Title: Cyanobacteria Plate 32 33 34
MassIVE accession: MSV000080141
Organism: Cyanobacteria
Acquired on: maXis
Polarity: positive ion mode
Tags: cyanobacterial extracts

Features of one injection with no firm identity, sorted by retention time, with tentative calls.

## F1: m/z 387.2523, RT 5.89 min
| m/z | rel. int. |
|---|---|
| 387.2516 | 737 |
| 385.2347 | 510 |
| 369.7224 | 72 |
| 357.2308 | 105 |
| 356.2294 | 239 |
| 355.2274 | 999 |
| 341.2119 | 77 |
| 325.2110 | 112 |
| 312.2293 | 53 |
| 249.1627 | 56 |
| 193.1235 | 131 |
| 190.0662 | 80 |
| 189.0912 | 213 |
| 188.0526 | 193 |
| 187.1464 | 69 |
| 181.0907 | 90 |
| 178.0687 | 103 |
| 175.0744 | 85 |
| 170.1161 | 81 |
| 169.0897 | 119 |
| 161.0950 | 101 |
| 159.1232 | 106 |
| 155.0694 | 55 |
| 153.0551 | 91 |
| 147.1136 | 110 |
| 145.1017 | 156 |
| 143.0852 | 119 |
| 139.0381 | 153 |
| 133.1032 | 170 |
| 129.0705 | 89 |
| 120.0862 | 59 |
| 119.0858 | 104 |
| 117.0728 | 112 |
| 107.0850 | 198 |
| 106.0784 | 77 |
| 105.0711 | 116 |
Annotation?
Low-mass fragments fit 159.1232 C6H15N4O+, 145.1017 C11H13+, 143.0852 C11H11+, 119.0858 C9H11+, 107.0850 C8H11+.

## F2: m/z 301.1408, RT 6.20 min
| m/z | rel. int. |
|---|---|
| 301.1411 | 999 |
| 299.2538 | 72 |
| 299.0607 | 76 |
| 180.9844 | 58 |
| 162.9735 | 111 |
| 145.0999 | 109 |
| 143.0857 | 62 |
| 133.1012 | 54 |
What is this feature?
Tentative composition C16H22NaO4+.

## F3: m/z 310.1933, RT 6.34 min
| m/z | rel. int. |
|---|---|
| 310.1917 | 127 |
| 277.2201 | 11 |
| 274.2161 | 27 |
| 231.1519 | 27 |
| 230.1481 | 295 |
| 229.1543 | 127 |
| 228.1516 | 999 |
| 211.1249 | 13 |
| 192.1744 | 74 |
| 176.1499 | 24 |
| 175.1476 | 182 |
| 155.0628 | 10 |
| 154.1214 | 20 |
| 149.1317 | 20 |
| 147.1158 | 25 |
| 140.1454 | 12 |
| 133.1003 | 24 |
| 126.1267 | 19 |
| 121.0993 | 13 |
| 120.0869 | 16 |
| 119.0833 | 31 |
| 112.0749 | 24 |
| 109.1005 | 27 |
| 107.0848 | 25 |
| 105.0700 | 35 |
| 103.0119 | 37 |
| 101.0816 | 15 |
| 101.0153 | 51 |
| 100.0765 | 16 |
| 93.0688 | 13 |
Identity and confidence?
[M+H]+ of C18H28ClNO; probably Janthielamide, CC(C)=CC(=O)NCCC(C)C=CCC(C)C=CC=CCl or a near isomer. Likely class: Fatty Acyls.
Chance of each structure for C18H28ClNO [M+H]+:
- Janthielamide, CC(C)=CC(=O)NCCC(C)C=CCC(C)C=CC=CCl 79%
- something else 21%

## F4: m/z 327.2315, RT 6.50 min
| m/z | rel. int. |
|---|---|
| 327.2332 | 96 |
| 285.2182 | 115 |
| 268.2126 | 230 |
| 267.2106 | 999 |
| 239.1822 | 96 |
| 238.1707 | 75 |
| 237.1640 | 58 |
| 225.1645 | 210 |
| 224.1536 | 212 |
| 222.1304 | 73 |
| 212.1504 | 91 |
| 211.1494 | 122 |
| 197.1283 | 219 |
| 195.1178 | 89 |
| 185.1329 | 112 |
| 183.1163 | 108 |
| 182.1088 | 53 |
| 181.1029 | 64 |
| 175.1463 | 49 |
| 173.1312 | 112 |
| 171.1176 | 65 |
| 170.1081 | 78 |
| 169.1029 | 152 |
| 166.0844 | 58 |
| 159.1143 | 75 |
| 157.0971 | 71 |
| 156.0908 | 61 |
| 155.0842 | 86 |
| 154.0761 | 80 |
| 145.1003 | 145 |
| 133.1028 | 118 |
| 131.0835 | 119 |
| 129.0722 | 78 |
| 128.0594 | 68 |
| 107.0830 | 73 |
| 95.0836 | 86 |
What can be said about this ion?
Neutral losses: C2H4O2 to 267.2106. C20H32NaO2+; most likely C20H32O2 as [M+Na]+. No structure assigned. A better scan would help confirm this.

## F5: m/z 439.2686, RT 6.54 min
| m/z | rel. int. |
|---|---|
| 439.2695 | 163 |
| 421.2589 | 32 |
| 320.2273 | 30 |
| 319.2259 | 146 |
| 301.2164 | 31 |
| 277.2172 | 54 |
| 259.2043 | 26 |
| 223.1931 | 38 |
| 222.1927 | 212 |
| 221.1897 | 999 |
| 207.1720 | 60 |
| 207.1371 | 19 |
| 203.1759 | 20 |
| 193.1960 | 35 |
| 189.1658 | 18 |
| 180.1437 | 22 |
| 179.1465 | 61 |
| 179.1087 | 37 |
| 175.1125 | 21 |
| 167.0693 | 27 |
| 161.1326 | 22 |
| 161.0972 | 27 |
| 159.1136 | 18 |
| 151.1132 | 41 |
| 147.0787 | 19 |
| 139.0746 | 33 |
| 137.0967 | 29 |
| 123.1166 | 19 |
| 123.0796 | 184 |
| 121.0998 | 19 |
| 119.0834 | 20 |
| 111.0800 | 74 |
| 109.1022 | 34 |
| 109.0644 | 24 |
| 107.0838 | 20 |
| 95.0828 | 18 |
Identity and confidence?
Tentative composition C24H39O7+.

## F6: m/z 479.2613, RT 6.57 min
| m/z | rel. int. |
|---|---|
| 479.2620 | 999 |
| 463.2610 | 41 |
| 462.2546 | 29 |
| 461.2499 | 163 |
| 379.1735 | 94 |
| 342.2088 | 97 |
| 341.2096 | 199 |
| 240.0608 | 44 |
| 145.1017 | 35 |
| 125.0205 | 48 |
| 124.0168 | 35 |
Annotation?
Neutral losses: H2O to 461.2499. C24H40NaO8+; most likely C24H40O8 as [M+Na]+. No structure assigned. A better scan would help confirm this.

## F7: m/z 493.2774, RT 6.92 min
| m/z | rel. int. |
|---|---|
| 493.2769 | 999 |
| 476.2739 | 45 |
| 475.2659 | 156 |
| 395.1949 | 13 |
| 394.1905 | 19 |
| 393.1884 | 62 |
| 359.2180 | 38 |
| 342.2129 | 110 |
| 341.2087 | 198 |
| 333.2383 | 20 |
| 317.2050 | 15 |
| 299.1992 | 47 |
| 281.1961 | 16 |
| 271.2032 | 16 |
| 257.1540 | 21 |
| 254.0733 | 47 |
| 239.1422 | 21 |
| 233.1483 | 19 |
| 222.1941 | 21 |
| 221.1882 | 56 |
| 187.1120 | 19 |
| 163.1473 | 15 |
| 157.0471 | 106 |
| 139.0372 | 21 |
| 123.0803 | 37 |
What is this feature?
Neutral losses: H2O to 475.2659. C25H42NaO8+; most likely C25H42O8 as [M+Na]+. No structure assigned.
Chance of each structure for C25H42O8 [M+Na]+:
- CCCCCC(O)C=CC1C(=O)CC(O)C1CCCCCCC(=O)OC(CO)COC(C)=O 16%
- CCCCCC(O)C=CC1C(=O)CC(O)C1CCCCCCC(=O)OCC(CO)OC(C)=O 13%
- CCCCCC(O)C=CC1C(=O)CC(O)C1CCCCCCC(=O)OCC(O)COC(C)=O 10%
- something else 61%

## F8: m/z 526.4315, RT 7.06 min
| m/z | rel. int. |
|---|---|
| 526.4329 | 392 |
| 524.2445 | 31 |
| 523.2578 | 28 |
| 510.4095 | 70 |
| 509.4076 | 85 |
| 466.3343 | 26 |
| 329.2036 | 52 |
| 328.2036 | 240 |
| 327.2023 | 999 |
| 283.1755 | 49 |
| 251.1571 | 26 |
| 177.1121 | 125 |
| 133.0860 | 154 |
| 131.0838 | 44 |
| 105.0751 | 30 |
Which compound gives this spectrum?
C27H60NO8+; most likely C27H56O8 as [M+NH4]+. No structure assigned.
Chance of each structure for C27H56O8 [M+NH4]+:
- CCCCCCCCCCCC(C)OCCOCCOCCOCCOCCOCCOCCO (in silico) 7%
- CCCCC(CCCC)(CCCC)OCCOCCOCCOCCOCCOCCOCCO 3%
- CCCCCCC(CCCCCC)OCCOCCOCCOCCOCCOCCOCCO (in silico) 3%
- CCCCCCCCCCC(CC)OCCOCCOCCOCCOCCOCCOCCO (in silico) 3%
- something else 84%
